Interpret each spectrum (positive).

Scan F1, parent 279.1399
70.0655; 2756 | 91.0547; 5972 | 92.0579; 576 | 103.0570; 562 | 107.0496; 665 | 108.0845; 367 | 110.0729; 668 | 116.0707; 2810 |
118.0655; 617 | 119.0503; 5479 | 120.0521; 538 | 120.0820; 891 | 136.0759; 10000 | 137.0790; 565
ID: Ion formula probably C11H23N2O4S+. The call may need more than this one scan. Confidence 0.59. Observed at 2.4 min.
Annotated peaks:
- 136.0759 = C8H10NO+
- 120.0820 = C8H10N+
- 119.0503 = C8H7O+
- 118.0655 = C8H8N+
- 116.0707 = C5H10NO2+
- 107.0496 = C7H7O+
- 103.0570 = C5H11S+
- 91.0547 = C7H7+
- 70.0655 = C4H8N+

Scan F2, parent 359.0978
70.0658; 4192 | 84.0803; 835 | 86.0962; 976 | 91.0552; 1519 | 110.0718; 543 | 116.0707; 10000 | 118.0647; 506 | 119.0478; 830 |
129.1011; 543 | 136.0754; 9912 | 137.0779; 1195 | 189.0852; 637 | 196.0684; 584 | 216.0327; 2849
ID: C14H20N2O7P+; most likely C14H19N2O7P as [M+H]+. No structure assigned. Confidence 0.89. Observed at 2.5 min.
Structure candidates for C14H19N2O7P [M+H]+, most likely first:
- NC(Cc1ccc(OP(=O)(O)O)cc1)C(=O)N1CCCC1C(=O)O (in silico) 0.19
- not listed 0.81
Annotated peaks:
- 189.0852 = C7H13N2O4+
- 136.0754 = C8H10NO+
- 129.1011 = C6H13N2O+
- 119.0478 = C8H7O+
- 118.0647 = C8H8N+
- 116.0707 = C5H10NO2+
- 91.0552 = C7H7+
- 86.0962 = C5H12N+
- 84.0803 = C5H10N+
- 70.0658 = C4H8N+

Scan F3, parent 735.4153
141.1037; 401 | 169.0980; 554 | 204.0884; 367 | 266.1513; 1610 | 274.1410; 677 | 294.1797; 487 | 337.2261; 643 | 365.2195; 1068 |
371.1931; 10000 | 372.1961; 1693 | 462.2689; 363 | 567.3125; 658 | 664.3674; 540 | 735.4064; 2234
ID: C34H55N8O10+; most likely C34H54N8O10 as [M+H]+. No structure assigned. Likely class: Polypeptides. Confidence 0.76. Observed at 2.9 min.
Structure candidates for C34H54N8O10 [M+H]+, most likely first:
- CC(N)C(=O)N1CCCC1C(=O)N1CCCC1C(=O)NC(C(=O)N1CCCC1C(=O)N1CCCC1C(=O)NC(C)C(=O)NC(CO)C(=O)O)C(C)C (in silico) 0.14
- not listed 0.86
Annotated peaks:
- 735.4064 = C34H55N8O10+ (precursor)
- 664.3674 = C31H50N7O9+
- 169.0980 = C8H13N2O2+
- 141.1037 = C7H13N2O+

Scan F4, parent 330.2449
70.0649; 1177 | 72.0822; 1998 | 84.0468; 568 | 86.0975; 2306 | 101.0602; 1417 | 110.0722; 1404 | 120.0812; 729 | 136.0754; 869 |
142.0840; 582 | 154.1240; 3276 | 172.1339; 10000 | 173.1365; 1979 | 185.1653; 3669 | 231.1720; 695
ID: Ion formula probably C21H32NO2+. This scan alone may not settle the call. Confidence 0.63. Observed at 3.2 min.
Structure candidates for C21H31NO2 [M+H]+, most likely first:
- Bornaprine, CCN(CC)CCCOC(=O)C1(c2ccccc2)CC2CCC1C2 0.25
- not listed 0.75
Annotated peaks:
- 231.1720 = C16H23O+
- 172.1339 = C9H18NO2+
- 154.1240 = C9H16NO+
- 136.0754 = C8H10NO+
- 120.0812 = C8H10N+
- 101.0602 = C5H9O2+
- 86.0975 = C5H12N+
- 72.0822 = C4H10N+
- 70.0649 = C4H8N+

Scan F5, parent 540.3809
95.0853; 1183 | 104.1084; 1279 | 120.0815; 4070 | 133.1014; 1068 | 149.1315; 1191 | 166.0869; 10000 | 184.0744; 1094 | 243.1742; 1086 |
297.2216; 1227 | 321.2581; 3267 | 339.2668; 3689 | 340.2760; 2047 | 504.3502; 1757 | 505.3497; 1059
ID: Ion formula probably C27H50N5O6+. The call may need more than this one scan. Confidence 0.56. Observed at 6.5 min.
Annotated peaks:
- 504.3502 = C27H46N5O4+
- 321.2581 = C24H33+
- 243.1742 = C17H23O+
- 184.0744 = C12H10NO+
- 166.0869 = C9H12NO2+
- 149.1315 = C11H17+
- 133.1014 = C10H13+
- 120.0815 = C8H10N+
- 104.1084 = C5H14NO+
- 95.0853 = C7H11+

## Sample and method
Organism: Homo sapiens
MS platform: maXis
Study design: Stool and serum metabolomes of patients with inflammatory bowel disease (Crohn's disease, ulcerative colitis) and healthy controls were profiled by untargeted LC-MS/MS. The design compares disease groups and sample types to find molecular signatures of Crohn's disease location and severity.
Material: feces
Clinical group: ulcerative colitis
Data set: IBD 200 Human Fecal and Serum Samples 020520
Keywords: human, fecal, IBD
Accession: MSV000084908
